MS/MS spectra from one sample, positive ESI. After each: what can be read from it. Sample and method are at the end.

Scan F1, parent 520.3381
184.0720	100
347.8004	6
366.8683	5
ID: Probably LPC 18:2, C26H50NO7P, as [M+H]+. Estimated probability 0.78. Observed at 352 s.

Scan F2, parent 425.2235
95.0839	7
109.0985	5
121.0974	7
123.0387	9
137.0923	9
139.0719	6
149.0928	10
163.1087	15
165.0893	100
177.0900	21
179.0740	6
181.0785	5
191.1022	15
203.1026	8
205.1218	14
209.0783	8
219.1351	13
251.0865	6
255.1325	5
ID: Reads as siloxane background ion. A better scan would help confirm this. Estimated probability 0.88. Observed at 611 s.

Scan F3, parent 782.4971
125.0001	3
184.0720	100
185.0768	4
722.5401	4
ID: Tentative composition C42H73NO10P+. Estimated probability 0.56. Observed at 462 s.

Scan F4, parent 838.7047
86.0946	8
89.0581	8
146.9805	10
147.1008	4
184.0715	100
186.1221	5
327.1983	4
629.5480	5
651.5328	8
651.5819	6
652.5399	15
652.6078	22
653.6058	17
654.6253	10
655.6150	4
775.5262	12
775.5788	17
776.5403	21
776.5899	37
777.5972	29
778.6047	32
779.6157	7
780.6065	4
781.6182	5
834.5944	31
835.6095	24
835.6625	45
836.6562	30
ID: Tentative composition C45H97N3O8P+. Another ion of the same compound would help confirm this. Much of the strong signal is not assigned to this ion. Observed at 524 s.

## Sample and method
Organism or sample type: Homo sapiens
MS platform: maXis
Sample metadata: material: blood serum; clinical group: inflammatory bowel disease
Project: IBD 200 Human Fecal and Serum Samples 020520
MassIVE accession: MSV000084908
